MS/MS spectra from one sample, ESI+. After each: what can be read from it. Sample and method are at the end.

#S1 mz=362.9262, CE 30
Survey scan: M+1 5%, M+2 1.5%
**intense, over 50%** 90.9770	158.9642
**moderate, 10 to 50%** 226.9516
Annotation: Reads as inorganic or metal-containing ion. Estimated probability 0.80. Elutes at 6.2 min.

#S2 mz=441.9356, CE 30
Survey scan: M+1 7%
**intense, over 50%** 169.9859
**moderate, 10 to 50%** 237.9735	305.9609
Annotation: Reads as inorganic or metal-containing ion. Estimated probability 0.80. Elutes at 6.2 min.

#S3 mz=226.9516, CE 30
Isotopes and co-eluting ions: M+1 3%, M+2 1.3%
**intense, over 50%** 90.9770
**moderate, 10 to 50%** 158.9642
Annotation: Reads as salt cluster ion (C3HO4F3Na3+). Estimated probability 0.97. Elutes at 6.3 min.

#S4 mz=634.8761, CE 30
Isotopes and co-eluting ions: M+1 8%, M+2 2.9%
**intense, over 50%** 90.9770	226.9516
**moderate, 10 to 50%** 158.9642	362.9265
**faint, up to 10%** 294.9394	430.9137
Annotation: Reads as inorganic or metal-containing ion. Estimated probability 0.80. Elutes at 6.2 min.

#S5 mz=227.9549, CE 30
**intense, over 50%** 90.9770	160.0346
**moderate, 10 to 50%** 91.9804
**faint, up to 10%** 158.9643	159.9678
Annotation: Reads as inorganic or metal-containing ion. Estimated probability 0.80. The spectrum may be mixed. Elutes at 6.2 min.

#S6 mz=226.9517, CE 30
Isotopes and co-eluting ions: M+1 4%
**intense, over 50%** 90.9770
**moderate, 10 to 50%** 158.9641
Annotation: Reads as inorganic or metal-containing ion. Estimated probability 0.65. Elutes at 6.3 min.

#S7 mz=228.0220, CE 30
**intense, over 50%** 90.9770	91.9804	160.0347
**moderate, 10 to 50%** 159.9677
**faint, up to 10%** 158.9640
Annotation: Reads as inorganic or metal-containing ion. Estimated probability 0.80. The spectrum may be mixed. Elutes at 6.2 min.

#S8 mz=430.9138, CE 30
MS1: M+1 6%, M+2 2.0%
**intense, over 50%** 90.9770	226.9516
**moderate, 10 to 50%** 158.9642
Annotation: Reads as inorganic or metal-containing ion. Estimated probability 0.80. Elutes at 6.2 min.

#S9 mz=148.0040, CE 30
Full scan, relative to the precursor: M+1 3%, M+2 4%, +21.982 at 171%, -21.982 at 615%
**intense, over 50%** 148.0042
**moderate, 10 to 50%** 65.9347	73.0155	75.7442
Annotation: Ion formula C2H7NNaO3S+; adduct and structure open. This ion alone may not settle the call. Elutes at 6.3 min.

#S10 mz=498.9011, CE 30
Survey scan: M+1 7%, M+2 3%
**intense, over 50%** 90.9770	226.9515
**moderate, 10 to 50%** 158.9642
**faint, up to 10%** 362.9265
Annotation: Reads as salt cluster ion (C7H3O10F6Na6+). Estimated probability 0.96. Elutes at 6.2 min.

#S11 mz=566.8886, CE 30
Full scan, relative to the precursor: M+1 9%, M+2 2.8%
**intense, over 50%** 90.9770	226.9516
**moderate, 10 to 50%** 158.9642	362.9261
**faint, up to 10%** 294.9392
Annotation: Reads as inorganic or metal-containing ion. Estimated probability 0.80. Elutes at 6.2 min.

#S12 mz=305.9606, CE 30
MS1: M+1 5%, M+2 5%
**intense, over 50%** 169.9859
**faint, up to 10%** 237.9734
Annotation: Reads as inorganic or metal-containing ion. A better scan would help confirm this. Estimated probability 0.78. Elutes at 6.2 min.

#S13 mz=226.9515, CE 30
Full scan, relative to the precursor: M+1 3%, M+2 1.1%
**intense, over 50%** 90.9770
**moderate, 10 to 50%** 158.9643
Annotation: Reads as salt cluster ion (C3HO4F3Na3+). Estimated probability 0.97. Elutes at 6.2 min.

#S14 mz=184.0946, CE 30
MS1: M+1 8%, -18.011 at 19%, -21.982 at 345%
**intense, over 50%** 97.0262 [C3H6NaO2+ loss of C4H9NO]	151.0604	166.0840 [C7H13NNaO2+ loss of H2O]	184.0939 [precursor]
**moderate, 10 to 50%** 116.0705 [C5H10NO2+ loss of C2H5NaO]
**faint, up to 10%** 81.0313	83.9413	117.1579	125.0201	144.1009	157.8939
Annotation: C7H15NNaO3+; most likely C7H15NO3 as [M+Na]+. No structure assigned. A better scan would help confirm this. Estimated probability 0.78. Elutes at 6.3 min.

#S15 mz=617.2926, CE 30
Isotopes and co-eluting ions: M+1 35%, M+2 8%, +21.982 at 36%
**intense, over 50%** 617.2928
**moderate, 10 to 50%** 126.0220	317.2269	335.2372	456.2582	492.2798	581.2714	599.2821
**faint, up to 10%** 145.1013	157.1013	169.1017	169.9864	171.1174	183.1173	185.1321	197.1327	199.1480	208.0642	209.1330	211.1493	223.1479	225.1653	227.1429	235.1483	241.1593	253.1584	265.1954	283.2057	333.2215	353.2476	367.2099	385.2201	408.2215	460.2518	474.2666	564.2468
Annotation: Losses from the precursor: H2O to 599.2821, 2 H2O to 581.2714. Fragments with one fitting formula: 171.1174 C13H15+, 169.1017 C13H13+, 157.1013 C12H13+, 145.1013 C11H13+. Elutes at 6.3 min.

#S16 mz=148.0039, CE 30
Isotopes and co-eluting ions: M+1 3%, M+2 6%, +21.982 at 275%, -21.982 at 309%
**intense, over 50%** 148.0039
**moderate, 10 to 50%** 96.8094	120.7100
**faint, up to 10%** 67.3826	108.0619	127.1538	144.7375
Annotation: Ion formula C2H7NNaO3S+; adduct and structure open. This ion alone may not settle the call. Elutes at 6.2 min.

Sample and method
Acquired on: Thermo Q Exactive HF hybrid Orbitrap
Run type: pooled QC
This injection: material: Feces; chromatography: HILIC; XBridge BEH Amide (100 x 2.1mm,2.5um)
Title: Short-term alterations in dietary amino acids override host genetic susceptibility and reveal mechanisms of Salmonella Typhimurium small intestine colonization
